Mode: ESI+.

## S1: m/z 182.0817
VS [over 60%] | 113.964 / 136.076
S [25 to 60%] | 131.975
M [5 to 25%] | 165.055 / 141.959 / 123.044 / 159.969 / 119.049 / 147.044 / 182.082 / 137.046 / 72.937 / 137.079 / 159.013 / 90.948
Ion formula C9H12NO3+; adduct and structure open. Some main peaks are unassigned, so the spectrum may be mixed. Elutes at 17 s.

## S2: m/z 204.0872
VS [over 60%] | 186.077 [C8H12NO4+ (H2O lost)]
S [25 to 60%] | 84.045 [C4H6NO+ (C4H8O4 lost)] / 130.050 [C5H8NO3+ (C3H6O2 lost)] / 142.050 [C6H8NO3+ (C2H6O2 lost)] / 114.055 [C5H8NO2+ (C3H6O3 lost)]
M [5 to 25%] | 204.087 [C8H14NO5+ precursor] / 140.071 [C7H10NO2+ (CH2O2 + H2O lost)] / 138.055 [C7H8NO2+ (CH6O3 lost)] / 187.080 / 168.066 [C8H10NO3+ (2 H2O lost)] / 84.081 [C5H10N+ (C3H4O5 lost)] / 158.081 [C7H12NO3+ (CH2O2 lost)] / 144.066 [C6H10NO3+ (C2H4O2 lost)] / 126.055 [C6H8NO2+ (C2H6O3 lost)]
W [up to 5%] | 116.071 [C5H10NO2+ (C3H4O3 lost)] / 60.045 / 112.076 / 100.076
C8H14NO5+; most likely C8H13NO5 as [M+H]+. No structure assigned. Confidence 0.85. Elutes at 16 s.

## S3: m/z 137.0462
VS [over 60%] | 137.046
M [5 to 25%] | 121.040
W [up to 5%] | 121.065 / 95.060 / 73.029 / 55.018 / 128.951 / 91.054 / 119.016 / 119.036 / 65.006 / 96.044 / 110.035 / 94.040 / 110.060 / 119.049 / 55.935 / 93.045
Ion formula C5H5N4O+; adduct and structure open. Elutes at 17 s.

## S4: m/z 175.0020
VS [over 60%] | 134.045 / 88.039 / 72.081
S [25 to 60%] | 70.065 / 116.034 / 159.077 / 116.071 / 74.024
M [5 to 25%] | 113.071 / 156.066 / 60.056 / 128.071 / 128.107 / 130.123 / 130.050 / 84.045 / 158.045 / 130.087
Best ion formula, uncertain: C5H4KN4O+. Another ion of the same compound would help confirm this. Some main peaks are unassigned, so the spectrum may be mixed. Elutes at 19 s.

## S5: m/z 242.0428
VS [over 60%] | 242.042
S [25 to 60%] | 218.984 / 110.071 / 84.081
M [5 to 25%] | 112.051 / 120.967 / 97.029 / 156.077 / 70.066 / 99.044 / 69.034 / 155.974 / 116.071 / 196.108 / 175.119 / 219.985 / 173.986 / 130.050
Best ion formula, uncertain: C8H13KNO5+. Another ion of the same compound would help confirm this. Elutes at 17 s.

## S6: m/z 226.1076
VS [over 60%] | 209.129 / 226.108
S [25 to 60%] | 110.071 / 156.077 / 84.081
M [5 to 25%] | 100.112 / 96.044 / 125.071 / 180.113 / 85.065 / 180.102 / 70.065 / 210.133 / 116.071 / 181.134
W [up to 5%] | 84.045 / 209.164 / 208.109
C11H16NO4+; most likely C11H15NO4 as [M+H]+. No structure assigned. Elutes at 20 s.

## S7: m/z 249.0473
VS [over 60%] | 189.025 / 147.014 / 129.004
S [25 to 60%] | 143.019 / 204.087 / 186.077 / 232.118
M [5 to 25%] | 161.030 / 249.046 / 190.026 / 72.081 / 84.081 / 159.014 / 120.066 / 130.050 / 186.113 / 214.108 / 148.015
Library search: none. No formula scored well. Small ions: 130.050 C5H8NO3+. Elutes at 16 s.

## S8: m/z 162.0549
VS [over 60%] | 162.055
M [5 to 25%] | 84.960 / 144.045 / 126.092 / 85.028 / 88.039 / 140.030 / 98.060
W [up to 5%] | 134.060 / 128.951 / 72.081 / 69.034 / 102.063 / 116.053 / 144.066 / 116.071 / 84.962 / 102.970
Ion formula C9H8NO2+; adduct and structure open. A better scan would help confirm this. Elutes at 22 s.

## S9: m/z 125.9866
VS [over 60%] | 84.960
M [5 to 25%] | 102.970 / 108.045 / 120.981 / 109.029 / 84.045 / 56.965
Probably not a sample metabolite as such: calcium adduct ion, CaC3H4NO2+. Confidence 0.65. Elutes at 23 s.

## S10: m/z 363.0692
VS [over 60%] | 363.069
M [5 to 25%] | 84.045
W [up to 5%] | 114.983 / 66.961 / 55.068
Ion formula C12H20KO10+; adduct and structure open. Another ion of the same compound would help confirm this. Elutes at 18 s.

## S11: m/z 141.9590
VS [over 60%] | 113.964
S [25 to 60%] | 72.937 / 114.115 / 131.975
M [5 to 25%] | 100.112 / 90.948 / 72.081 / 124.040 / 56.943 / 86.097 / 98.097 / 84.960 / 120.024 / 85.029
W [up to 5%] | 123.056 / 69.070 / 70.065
Reads as inorganic or metal-containing ion. Confidence 0.80. Elutes at 19 s.

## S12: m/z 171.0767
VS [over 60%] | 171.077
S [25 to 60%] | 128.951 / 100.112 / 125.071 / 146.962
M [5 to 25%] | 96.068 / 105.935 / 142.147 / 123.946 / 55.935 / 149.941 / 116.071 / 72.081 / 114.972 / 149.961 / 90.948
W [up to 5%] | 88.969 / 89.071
Ion formula C7H11N2O3+; adduct and structure open. Some main peaks are unassigned, so the spectrum may be mixed. Elutes at 18 s.

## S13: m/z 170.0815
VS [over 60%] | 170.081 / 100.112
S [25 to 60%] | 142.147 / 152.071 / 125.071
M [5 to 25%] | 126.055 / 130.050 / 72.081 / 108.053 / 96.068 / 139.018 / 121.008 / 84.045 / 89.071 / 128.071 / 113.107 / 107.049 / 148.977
Ion formula C8H12NO3+; adduct and structure open. A better scan would help confirm this. Elutes at 20 s.

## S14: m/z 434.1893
VS [over 60%] | 434.189 [C17H32N5O4S2+ precursor]
S [25 to 60%] | 169.097 [C8H13N2O2+] / 201.070
M [5 to 25%] | 72.081 [C4H10N+] / 127.087 [C6H11N2O+] / 323.157 [C12H27N4O2S2+ (C5H5NO2 lost)] / 70.065 [C4H8N+] / 416.180 [C17H30N5O3S2+ (H2O lost)] / 240.171 [C12H22N3O2+ (C5H10N2O2S2 lost)] / 112.112 [C7H14N+] / 235.057 [C8H15N2O2S2+ (C9H17N3O2 lost)] / 306.131 [C12H24N3O2S2+ (C5H8N2O2 lost)] / 392.179 [C15H30N5O3S2+ (C2H2O lost)] / 183.113 [C9H15N2O2+] / 170.101
W [up to 5%] | 257.197 [C12H25N4O2+ (C5H7NO2S2 lost)] / 112.040 [C5H6NO2+] / 272.143 [C12H22N3O2S+ (C5H10N2O2S lost)]
C17H32N5O4S2+; most likely C17H31N5O4S2 as [M+H]+. No structure assigned. Confidence 0.87. Elutes at 23 s.

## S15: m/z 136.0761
VS [over 60%] | 121.065 / 91.054 [C7H7+ (CH3NO lost)] / 136.076 [C8H10NO+ precursor] / 119.049 [C8H7O+ (NH3 lost)]
M [5 to 25%] | 92.058 / 93.070 [C7H9+ (HNCO lost)] / 95.060 / 120.053
W [up to 5%] | 109.065 [C7H9O+ (HCN lost)] / 118.065 [C8H8N+ (H2O lost)]
Ion formula C8H10NO+; adduct and structure open. May be an in-source fragment. Confidence 1.00. Elutes at 20 s.

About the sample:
Organism: Homo sapiens
MS platform: Q Exactive
Preparation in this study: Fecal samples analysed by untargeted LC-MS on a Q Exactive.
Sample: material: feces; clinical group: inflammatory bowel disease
Title: IBD Stool Samples Metabolomics
Repository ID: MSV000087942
